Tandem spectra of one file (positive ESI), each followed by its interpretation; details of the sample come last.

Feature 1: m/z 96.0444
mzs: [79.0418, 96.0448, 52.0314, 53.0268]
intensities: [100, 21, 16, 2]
ion: ["C5H5N+•", "C5H6NO+ precursor", null, null]
What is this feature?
[M+H]+ of C5H5NO, probably Pyridine-N-oxide, [O-][n+]1ccccc1. Class: Pyridines and derivatives. RT = 2.0 min.
Possible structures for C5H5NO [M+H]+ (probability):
75% Pyridine-N-oxide, [O-][n+]1ccccc1
10% N-cyclopent-2-yn-1-ylidenehydroxylamine, ON=C1C#CCC1
15% none of these

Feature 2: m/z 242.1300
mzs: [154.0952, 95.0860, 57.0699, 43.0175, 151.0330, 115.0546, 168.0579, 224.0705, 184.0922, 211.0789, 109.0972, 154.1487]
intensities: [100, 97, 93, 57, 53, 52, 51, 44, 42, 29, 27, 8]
ion: [null, "C7H11+", "C4H9+", "C2H3O+", null, "C9H7+", "C9H11ClN+ (C4H10O lost)", null, null, null, null, null]
Best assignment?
Tentative composition C13H21ClNO+. Class: Benzene and substituted derivatives. RT = 2.2 min

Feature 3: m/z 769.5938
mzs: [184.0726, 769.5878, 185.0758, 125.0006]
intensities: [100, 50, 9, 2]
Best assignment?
Likely the lipid PC O-36:4 (C44H82NO7P, [M+H]+). The selected precursor is its M+1 isotope peak. RT = 3.1 min

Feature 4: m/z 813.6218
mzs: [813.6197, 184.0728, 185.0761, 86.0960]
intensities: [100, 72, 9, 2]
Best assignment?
Lipid PC 38:3 (C46H86NO8P, [M+H]+); chains and positions are not fixed. The selected precursor is its M+1 isotope peak. RT = 3.1 min

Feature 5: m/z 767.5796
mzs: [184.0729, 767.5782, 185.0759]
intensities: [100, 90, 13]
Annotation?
The ion is C44H81NO7P+. Class: Glycerophospholipids. The selected precursor is its M+1 isotope peak. RT = 2.8 min

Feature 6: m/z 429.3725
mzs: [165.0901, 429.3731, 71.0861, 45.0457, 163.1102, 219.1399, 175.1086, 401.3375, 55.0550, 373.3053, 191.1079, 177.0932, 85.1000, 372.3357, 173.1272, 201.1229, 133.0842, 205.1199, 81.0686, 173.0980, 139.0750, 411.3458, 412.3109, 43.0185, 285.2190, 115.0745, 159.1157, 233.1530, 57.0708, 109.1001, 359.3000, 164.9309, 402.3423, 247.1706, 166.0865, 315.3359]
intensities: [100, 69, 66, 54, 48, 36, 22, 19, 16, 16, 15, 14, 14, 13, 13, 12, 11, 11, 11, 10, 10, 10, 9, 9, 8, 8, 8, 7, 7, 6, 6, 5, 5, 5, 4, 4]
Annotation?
The ion is C29H49O2+. RT = 2.3 min

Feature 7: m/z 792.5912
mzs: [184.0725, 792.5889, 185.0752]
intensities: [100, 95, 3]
ion: ["C5H15NO4P+", "C46H83NO7P+ precursor", null]
Annotation?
Likely the lipid PC O-38:6 (C46H82NO7P, [M+H]+). RT = 2.6 min

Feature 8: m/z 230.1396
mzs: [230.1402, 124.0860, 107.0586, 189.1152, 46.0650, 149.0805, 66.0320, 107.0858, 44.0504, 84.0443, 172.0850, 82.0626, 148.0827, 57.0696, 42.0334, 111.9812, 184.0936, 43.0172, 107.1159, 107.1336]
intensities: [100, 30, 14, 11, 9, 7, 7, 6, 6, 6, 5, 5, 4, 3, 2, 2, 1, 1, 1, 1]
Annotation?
Tentative composition C12H16N5+. The call may need more than this one scan. RT = 2.0 min

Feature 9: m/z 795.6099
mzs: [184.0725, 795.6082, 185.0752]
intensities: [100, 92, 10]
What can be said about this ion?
Likely the lipid PC O-38:5 (C46H84NO7P, [M+H]+). The selected precursor is its M+1 isotope peak. RT = 2.7 min

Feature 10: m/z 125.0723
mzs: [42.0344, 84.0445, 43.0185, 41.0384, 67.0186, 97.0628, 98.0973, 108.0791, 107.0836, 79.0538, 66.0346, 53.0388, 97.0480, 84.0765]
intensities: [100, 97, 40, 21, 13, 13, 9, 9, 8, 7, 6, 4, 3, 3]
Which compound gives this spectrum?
Fragments with one fitting formula: 84.0445 C4H6NO+, 79.0538 C6H7+, 67.0186 C4H3O+, 66.0346 C4H4N+, 43.0185 C2H3O+, 42.0344 C2H4N+, 41.0384 C3H5+. Often a marker: 84.0445 (glutamate or glutamine fragment); isomers are possible. No formula scored well. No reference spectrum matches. RT = 2.5 min

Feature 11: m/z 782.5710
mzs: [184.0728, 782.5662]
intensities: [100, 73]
ion: ["C5H15NO4P+", "C44H81NO8P+ precursor"]
What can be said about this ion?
Ion C44H81NO8P+, likely [M+H]+ of C44H80NO8P; structure open. Class: Glycerophospholipids. RT = 2.2 min

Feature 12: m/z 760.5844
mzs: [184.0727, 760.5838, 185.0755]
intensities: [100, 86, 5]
ion: ["C5H15NO4P+", "C42H83NO8P+ precursor", null]
What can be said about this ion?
Likely the lipid PC 34:1 (C42H82NO8P, [M+H]+). RT = 3.2 min

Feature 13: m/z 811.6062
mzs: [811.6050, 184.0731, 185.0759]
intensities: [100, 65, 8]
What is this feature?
Lipid PC 38:4 (C46H84NO8P, [M+H]+); chains and positions are not fixed. The selected precursor is its M+1 isotope peak. RT = 2.8 min

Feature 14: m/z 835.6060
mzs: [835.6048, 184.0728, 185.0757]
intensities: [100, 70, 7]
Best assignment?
Likely the lipid PC 40:6 (C48H84NO8P, [M+H]+). The selected precursor is its M+1 isotope peak. RT = 2.8 min

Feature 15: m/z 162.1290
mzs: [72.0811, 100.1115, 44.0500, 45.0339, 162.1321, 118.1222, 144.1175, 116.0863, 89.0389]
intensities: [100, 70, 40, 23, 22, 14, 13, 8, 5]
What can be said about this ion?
Neutral losses: H2O to 144.1175. Fragments with one fitting formula: 100.1115 C6H14N+, 89.0389 C7H5+, 44.0500 C2H6N+. No formula scored well. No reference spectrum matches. RT = 2.4 min

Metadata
Species: Homo sapiens
Instrument: 6545 Q-TOF LC/MS
Dose: 2 uL injection
Dataset: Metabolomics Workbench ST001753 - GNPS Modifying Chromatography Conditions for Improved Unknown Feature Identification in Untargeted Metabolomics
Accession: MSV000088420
